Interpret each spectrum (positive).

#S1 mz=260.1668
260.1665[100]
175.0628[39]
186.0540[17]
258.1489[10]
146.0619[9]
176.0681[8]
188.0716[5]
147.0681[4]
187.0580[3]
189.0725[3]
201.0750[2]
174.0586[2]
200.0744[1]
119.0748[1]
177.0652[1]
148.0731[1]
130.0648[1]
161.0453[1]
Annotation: Reads as calcium adduct ion (CaC15H26N+). Eluted at 262 s.

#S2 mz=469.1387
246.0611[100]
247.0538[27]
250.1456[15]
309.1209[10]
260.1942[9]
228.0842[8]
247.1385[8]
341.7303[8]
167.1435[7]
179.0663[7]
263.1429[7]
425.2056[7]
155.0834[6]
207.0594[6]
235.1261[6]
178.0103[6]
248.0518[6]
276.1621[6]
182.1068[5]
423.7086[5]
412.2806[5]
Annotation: [2M+Na]+ of C13H9N3O, probably phenazine-1-carboxamide, NC(=O)c1cccc2nc3ccccc3nc12. Likely class: Diazanaphthalenes. Another ion of the same compound would help confirm this. Eluted at 189 s.
Fragment ions: m/z 246.0611 C13H9N3NaO+

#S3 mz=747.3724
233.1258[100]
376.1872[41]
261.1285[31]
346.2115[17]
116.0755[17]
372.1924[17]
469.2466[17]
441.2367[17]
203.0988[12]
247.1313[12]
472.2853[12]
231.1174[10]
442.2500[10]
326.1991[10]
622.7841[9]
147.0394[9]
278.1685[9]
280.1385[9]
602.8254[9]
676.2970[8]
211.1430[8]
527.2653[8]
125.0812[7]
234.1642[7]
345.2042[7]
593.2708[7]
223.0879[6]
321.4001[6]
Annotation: C39H51N6O9+; most likely C39H50N6O9 as [M+H]+. No structure assigned. A better scan would help confirm this. Eluted at 195 s.
Fragment ions: m/z 676.2970 C35H42N5O9+ loss of C4H9N | m/z 278.1685 C11H24N3O5+ | m/z 223.0879 C14H11N2O+ | m/z 211.1430 C11H19N2O2+ | m/z 125.0812 C5H9N4+

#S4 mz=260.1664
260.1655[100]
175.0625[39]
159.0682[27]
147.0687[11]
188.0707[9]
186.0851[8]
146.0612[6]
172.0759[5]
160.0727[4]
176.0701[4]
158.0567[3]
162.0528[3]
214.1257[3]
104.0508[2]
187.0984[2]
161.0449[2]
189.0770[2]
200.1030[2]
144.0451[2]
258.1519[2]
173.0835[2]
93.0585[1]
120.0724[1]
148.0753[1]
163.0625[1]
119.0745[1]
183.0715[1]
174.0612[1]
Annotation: Reads as calcium adduct ion (CaC15H26N+). Eluted at 222 s.

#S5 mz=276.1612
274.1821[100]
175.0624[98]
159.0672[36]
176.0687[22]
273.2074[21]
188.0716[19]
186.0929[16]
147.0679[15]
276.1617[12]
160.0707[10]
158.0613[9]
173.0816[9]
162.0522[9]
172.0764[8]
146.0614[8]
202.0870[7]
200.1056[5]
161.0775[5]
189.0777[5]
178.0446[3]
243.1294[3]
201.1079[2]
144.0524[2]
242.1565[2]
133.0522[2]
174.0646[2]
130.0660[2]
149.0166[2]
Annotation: C16H22NO3+; most likely C16H21NO3 as [M+H]+. No structure assigned. Likely class: Quinolines and derivatives. A better scan would help confirm this. Eluted at 260 s.
Fragment ions: m/z 276.1617 C16H22NO3+ precursor | m/z 202.0870 C12H12NO2+ loss of C4H10O | m/z 200.1056 C13H14NO+ loss of C3H8O2 | m/z 188.0716 C11H10NO2+ loss of C5H12O | m/z 186.0929 C12H12NO+ loss of C4H10O2 | m/z 172.0764 C11H10NO+ | m/z 158.0613 C10H8NO+ | m/z 146.0614 C9H8NO+
Ranked candidates: 2-heptyl-1,3-dihydroxyquinolin-4-one, CCCCCCCc1c(O)c(=O)c2ccccc2n1O as [M+H]+ (0.13) | 1-hydroxy-2-(7-hydroxyheptyl)quinolin-1-ium-4-ol, OCCCCCCCc1cc(O)c2ccccc2[n+]1O as [M+H]+ (0.10) | 3-hydroxy-2-(7-hydroxyheptyl)-1H-quinolin-4-one, OCCCCCCCc1nc2ccccc2c(O)c1O as [M+H]+ (in silico) (0.09) | something else (0.68)

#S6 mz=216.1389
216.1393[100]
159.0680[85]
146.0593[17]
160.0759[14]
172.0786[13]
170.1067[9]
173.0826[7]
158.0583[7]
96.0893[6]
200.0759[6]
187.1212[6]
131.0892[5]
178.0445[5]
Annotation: Tentatively Pseudane V, CCCCCc1cc(=O)c2ccccc2[nH]1 (C14H17NO, [M+H]+). Likely class: Quinolines and derivatives. Eluted at 199 s.
Fragment ions: m/z 216.1393 C14H18NO+ precursor | m/z 160.0759 C10H10NO+ loss of C4H8 | m/z 158.0583 C10H8NO+ loss of C4H10 | m/z 146.0593 C9H8NO+ loss of C5H10
Ranked candidates for C14H17NO [M+H]+: Pseudane V, CCCCCc1cc(=O)c2ccccc2[nH]1 (0.53) | 2-isopentylquinoline-4-one, CC(C)CCc1cc(=O)c2ccccc2[nH]1 (0.10) | something else (0.37)

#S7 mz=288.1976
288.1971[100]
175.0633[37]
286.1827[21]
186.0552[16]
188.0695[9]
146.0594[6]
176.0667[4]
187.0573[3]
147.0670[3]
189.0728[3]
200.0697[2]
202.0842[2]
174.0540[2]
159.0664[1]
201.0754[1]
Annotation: Reads as calcium adduct ion (CaC17H30N+). Eluted at 293 s.

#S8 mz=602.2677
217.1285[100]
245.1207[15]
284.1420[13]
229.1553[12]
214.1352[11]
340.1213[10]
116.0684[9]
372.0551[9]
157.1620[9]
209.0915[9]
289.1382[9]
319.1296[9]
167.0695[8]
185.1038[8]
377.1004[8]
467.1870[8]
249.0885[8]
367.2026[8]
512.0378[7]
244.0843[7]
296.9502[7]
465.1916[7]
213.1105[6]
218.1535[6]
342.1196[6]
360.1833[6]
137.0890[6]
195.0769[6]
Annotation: C29H40N5O7S+; most likely C29H39N5O7S as [M+H]+. No structure assigned. A better scan would help confirm this. Eluted at 186 s.
Fragment ions: m/z 377.1004 C22H17O6+ | m/z 245.1207 C12H21O3S+ | m/z 229.1553 C11H21N2O3+ | m/z 218.1535 C14H20NO+ | m/z 217.1285 C8H17N4O3+ | m/z 209.0915 C10H13N2O3+ | m/z 195.0769 C9H11N2O3+ | m/z 185.1038 C7H13N4O2+ | m/z 167.0695 C9H11O3+
Ranked candidates for C29H39N5O7S [M+H]+: CSCCC(NC(=O)C1CCC(=O)N1)C(=O)N1CCCC1C(=O)NC(Cc1ccccc1)C(=O)N1CCCC1C(=O)O (in silico) (0.16) | something else (0.84)

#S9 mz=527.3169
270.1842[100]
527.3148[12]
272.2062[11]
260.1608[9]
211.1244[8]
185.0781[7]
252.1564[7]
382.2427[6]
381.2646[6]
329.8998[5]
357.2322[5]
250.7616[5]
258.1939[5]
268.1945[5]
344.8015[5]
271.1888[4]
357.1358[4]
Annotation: Tentatively Rha-C10-C10, CCCCCCCC(CC(=O)O)OC(=O)CC(CCCCCCC)OC1OC(C)C(O)C(O)C1O or a related isomer (C26H48O9, [M+Na]+). A better scan would help confirm this. Eluted at 252 s.
Fragment ions: m/z 527.3148 C26H48NaO9+ precursor | m/z 185.0781 C7H14NaO4+
Ranked candidates for C26H48O9 [M+Na]+: Rha-C10-C10, CCCCCCCC(CC(=O)O)OC(=O)CC(CCCCCCC)OC1OC(C)C(O)C(O)C1O (0.28) | something else (0.72)

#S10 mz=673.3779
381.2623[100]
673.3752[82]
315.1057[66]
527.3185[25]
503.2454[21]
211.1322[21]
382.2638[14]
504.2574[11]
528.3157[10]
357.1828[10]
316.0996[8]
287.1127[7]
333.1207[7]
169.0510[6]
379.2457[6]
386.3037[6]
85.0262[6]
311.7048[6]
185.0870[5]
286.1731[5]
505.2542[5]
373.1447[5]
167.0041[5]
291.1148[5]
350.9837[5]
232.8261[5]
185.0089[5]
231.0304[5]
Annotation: Tentatively Rha-Rha-C10-C10, CCCCCCCC(CC(=O)O)OC(=O)CC(CCCCCCC)OC1OC(C)C(O)C(O)C1OC1OC(C)C(O)C(O)C1O or a related isomer (C32H58O13, [M+Na]+). Likely class: Fatty Acyls. Eluted at 298 s.
Fragment ions: m/z 673.3752 C32H58NaO13+ precursor | m/z 527.3185 C26H48NaO9+ | m/z 333.1207 C14H21O9+ | m/z 231.0304 C12H7O5+ | m/z 185.0089 C7H5O6+ | m/z 169.0510 C8H9O4+ | m/z 85.0262 C2H6NaO2+
Ranked candidates for C32H58O13 [M+Na]+: Rha-Rha-C10-C10, CCCCCCCC(CC(=O)O)OC(=O)CC(CCCCCCC)OC1OC(C)C(O)C(O)C1OC1OC(C)C(O)C(O)C1O (0.63) | CCCCCCCC(CC(=O)O)OC(=O)CC(CCCCCCC)OC1OC(C)C(O)C(OC2OC(C)C(O)C(O)C2O)C1O (0.06) | CCCCCCCC(CC(=O)O)OC(=O)CC(CCCCCCC)OC1(OC2OC(C)C(O)C(O)C2O)COC(C)C(O)C1O (0.05) | CCCCCC(C)C(CC(=O)O)OC(=O)CC(OC1OC(C)C(O)C(O)C1OC1OC(C)C(O)C(O)C1O)C(C)CCCCC (0.04) | something else (0.22)

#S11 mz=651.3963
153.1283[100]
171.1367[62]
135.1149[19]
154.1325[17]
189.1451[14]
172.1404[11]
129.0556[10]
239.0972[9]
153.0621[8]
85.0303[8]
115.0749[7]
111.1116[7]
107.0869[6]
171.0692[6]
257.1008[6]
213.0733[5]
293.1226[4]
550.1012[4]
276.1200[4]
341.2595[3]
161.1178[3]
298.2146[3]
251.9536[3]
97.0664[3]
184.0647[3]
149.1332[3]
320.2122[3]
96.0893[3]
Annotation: Tentatively Rha-Rha-C10-C10, CCCCCCCC(CC(=O)O)OC(=O)CC(CCCCCCC)OC1OC(C)C(O)C(O)C1OC1OC(C)C(O)C(O)C1O or a related isomer (C32H58O13, [M+H]+). Likely class: Fatty Acyls. Eluted at 288 s.
Fragment ions: m/z 293.1226 C12H21O8+ | m/z 257.1008 C12H17O6+ | m/z 213.0733 C10H13O5+ | m/z 171.1367 C10H19O2+ | m/z 153.1283 C10H17O+ | m/z 129.0556 C6H9O3+ | m/z 115.0749 C6H11O2+ | m/z 107.0869 C8H11+ | m/z 85.0303 C4H5O2+
Ranked candidates for C32H58O13 [M+H]+: Rha-Rha-C10-C10, CCCCCCCC(CC(=O)O)OC(=O)CC(CCCCCCC)OC1OC(C)C(O)C(O)C1OC1OC(C)C(O)C(O)C1O (0.60) | CCCCCCCC(CC(=O)O)OC(=O)CC(CCCCCCC)OC1OC(C)C(O)C(OC2OC(C)C(O)C(O)C2O)C1O (0.12) | something else (0.28)

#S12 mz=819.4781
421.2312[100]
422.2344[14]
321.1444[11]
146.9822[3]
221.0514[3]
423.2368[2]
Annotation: Tentatively Tri(butoxyethyl)phosphate, CCCCOCCOP(=O)(OCCOCCCC)OCCOCCCC (C18H39O7P, [2M+Na]+). Another ion of the same compound would help confirm this. Eluted at 304 s.

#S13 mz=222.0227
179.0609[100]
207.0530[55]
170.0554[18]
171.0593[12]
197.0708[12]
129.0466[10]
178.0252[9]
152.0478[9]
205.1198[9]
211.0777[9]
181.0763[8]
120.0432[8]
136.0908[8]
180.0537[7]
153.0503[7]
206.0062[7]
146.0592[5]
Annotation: Reads as calcium adduct ion (CaC9H12NOS+). Eluted at 204 s.

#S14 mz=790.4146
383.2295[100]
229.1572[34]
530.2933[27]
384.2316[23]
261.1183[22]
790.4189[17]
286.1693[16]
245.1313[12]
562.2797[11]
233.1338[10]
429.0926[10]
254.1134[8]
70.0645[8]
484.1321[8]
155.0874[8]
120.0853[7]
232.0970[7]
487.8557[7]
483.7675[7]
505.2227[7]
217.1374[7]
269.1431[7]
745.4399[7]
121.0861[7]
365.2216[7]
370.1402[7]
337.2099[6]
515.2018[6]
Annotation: C41H56N7O9+; most likely C41H55N7O9 as [M+H]+. No structure assigned. Eluted at 178 s.
Fragment ions: m/z 790.4189 C41H56N7O9+ precursor | m/z 484.1321 C23H22N3O9+ | m/z 269.1431 C8H21N4O6+ | m/z 232.0970 C13H14NO3+ | m/z 121.0861 C5H13O3+ | m/z 70.0645 C4H8N+
Ranked candidates for C41H55N7O9 [M+H]+: CCC(C)C(NC(=O)C1CCCN1C(=O)CNC(=O)C1CCCN1C(=O)C(Cc1ccccc1)NC(=O)C1CCCN1C(=O)C(N)Cc1ccc(O)cc1)C(=O)O (0.48) | CCC(C)C(NC(=O)C1CCCN1C(=O)C(Cc1ccccc1)NC(=O)C1CCCN1C(=O)CNC(=O)C1CCCN1C(=O)C(N)Cc1ccc(O)cc1)C(=O)O (0.08) | something else (0.44)

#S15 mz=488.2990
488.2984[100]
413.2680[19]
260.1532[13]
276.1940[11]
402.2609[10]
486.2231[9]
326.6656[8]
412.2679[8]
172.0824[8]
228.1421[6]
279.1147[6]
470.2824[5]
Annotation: Best ion formula, uncertain: C26H43NNaO6+. Eluted at 218 s.
Fragment ions: m/z 488.2984 C26H43NNaO6+ precursor | m/z 470.2824 C26H41NNaO5+ loss of H2O

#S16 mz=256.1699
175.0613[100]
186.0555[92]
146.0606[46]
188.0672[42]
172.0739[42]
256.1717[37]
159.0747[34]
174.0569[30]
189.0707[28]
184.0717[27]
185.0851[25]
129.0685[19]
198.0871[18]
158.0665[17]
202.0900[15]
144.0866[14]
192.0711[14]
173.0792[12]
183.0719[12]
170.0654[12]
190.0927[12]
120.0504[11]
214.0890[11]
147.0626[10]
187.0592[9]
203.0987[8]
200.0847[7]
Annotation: Best ion formula, uncertain: C17H22NO+. A better scan would help confirm this. Much of the strong signal is not assigned to this ion. Eluted at 251 s.

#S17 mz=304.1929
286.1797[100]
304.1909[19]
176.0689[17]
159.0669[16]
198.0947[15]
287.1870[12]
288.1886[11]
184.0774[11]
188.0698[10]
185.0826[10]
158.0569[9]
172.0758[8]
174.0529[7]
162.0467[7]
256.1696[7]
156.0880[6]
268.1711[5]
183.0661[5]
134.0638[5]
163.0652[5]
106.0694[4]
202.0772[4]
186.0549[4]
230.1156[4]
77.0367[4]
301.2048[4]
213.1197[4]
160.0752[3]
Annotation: Best ion formula, uncertain: C18H26NO3+. Eluted at 241 s.
Fragment ions: m/z 304.1909 C18H26NO3+ precursor | m/z 286.1797 C18H24NO2+ loss of H2O | m/z 268.1711 C18H22NO+ loss of 2 H2O | m/z 256.1696 C17H22NO+ loss of CH4O2 | m/z 188.0698 C11H10NO2+ | m/z 176.0689 C10H10NO2+ | m/z 174.0529 C10H8NO2+ | m/z 172.0758 C11H10NO+

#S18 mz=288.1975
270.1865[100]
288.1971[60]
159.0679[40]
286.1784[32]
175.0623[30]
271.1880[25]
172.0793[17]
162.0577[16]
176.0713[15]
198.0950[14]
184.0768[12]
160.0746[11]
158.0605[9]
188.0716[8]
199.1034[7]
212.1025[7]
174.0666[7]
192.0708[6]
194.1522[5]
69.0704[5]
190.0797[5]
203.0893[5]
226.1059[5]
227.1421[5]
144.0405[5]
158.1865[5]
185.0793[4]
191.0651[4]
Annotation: Best ion formula, uncertain: C18H26NO2+. Likely class: Quinolines and derivatives. Eluted at 232 s.
Fragment ions: m/z 288.1971 C18H26NO2+ precursor | m/z 270.1865 C18H24NO+ loss of H2O | m/z 227.1421 C16H19O+ loss of C2H7NO | m/z 194.1522 C12H20NO+ loss of C6H6O | m/z 188.0716 C11H10NO2+ | m/z 176.0713 C10H10NO2+ | m/z 160.0746 C10H10NO+ | m/z 158.0605 C10H8NO+ | m/z 69.0704 C5H9+

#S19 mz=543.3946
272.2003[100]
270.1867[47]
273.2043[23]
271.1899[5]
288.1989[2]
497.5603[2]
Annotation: Best ion formula, uncertain: C36H51N2O2+. Eluted at 275 s.
Fragment ions: m/z 272.2003 C18H26NO+ | m/z 270.1867 C18H24NO+

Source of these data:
Organism: Pseudomonas aeruginosa
Instrument: microTOF LC
Sample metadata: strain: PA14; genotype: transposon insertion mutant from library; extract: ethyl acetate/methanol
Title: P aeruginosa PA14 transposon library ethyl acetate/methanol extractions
Tags: proteomics
Repository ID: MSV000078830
